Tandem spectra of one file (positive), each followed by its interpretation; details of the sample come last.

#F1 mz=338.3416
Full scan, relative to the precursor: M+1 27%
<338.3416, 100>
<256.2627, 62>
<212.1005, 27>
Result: Best ion formula, uncertain: C22H44NO+. This scan alone may not settle the call. Confidence 0.84. Observed at 22.2 min. Energy setting: 30.
Chance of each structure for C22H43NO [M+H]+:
  N-cyclohexylhexadecanamide, CCCCCCCCCCCCCCCC(=O)NC1CCCCC1, p=0.20
  none of these, p=0.80
Annotated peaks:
  m/z 256.2627 C16H34NO+ loss of C6H10
  m/z 338.3416 C22H44NO+ precursor

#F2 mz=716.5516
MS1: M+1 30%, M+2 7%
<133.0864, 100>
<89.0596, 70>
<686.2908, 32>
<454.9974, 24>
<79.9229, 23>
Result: Tentatively CCCCCCCCCCCCCCOCCOCCOCCOCCOCCOCCOCCOCCOCCOCCOCCO or a related isomer (C36H74O12, [M+NH4]+). Confidence 0.51. Observed at 22.2 min. Energy setting: 30.
Annotated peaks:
  m/z 89.0596 C4H9O2+
  m/z 133.0864 C6H13O3+

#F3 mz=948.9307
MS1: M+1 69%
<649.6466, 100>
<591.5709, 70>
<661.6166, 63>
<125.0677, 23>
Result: Best ion formula, uncertain: C61H122NO5+. Observed at 22.2 min. Energy setting: 30.
Annotated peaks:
  m/z 591.5709 C39H75O3+
  m/z 649.6466 C43H85O3+

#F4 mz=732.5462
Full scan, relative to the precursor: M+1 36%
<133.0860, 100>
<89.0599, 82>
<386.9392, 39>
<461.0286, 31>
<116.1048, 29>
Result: Tentatively CCCCCCCCCCCCOCCOCCOCCOCCOCCOCCOCCOCCOCCOCCOCCOCCO or a related isomer (C36H74O13, [M+NH4]+). Confidence 0.50. Observed at 22.2 min. Energy setting: 30.
Chance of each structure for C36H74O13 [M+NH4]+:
  CCCCCCCCCCCCOCCOCCOCCOCCOCCOCCOCCOCCOCCOCCOCCOCCO, p=0.29
  none of these, p=0.71
Annotated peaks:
  m/z 89.0599 C4H9O2+
  m/z 133.0860 C6H13O3+

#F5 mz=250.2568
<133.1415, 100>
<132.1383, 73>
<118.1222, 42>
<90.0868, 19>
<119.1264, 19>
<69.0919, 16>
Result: No formula scored well. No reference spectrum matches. Observed at 22.2 min. Energy setting: 30.

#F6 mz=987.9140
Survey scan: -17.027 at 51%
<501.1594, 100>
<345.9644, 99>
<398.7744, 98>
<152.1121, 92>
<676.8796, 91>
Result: Best ion formula, uncertain: C63H120NO6+. The selected precursor is its M+1 isotope peak. Observed at 22.2 min. Energy setting: 30.

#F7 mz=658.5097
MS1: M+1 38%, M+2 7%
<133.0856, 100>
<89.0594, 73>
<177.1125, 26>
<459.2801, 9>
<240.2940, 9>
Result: C33H72NO11+; most likely C33H68O11 as [M+NH4]+. No structure assigned. Class: Organooxygen compounds. Confidence 0.78. Observed at 22.2 min. Energy setting: 30.
Chance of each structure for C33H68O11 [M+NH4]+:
  C13-Alcohol-10-ethoxylate, CCCCCCCCCCCCCOCCOCCOCCOCCOCCOCCOCCOCCOCCOCCO, p=0.23
  CCCCCCCCCCCC(C)OCCOCCOCCOCCOCCOCCOCCOCCOCCOCCO, p=0.20
  CC(C)CCCCCCCCCCOCCOCCOCCOCCOCCOCCOCCOCCOCCOCCO, p=0.05
  none of these, p=0.52
Annotated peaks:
  m/z 89.0594 C4H9O2+
  m/z 133.0856 C6H13O3+
  m/z 177.1125 C8H17O4+
  m/z 459.2801 C20H43O11+ loss of C13H29N

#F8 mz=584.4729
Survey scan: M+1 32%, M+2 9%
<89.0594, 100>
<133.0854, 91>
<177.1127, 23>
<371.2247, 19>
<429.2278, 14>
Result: Tentatively CCCCCCCCCCCCCCOCCOCCOCCOCCOCCOCCOCCOCCO or a related isomer (C30H62O9, [M+NH4]+). Confidence 0.60. Observed at 22.2 min. Energy setting: 30.
Chance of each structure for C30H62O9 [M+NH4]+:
  CCCCCCCCCCCCCCOCCOCCOCCOCCOCCOCCOCCOCCO, p=0.60
  none of these, p=0.40
Annotated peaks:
  m/z 89.0594 C4H9O2+
  m/z 133.0854 C6H13O3+
  m/z 177.1127 C8H17O4+

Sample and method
Sample origin: Caenorhabditis elegans
Mass spectrometer: Thermo Orbitrap ID-X Tribrid
Material: whole worms (day 1 adults)
Method: positive mode lipidomics, C18
Medium: NGM plates with OP50, 51 mM NaCl
Genotype: wild type
Time: day 1 adult
Run details: sample source: C.Elegans tissue
Data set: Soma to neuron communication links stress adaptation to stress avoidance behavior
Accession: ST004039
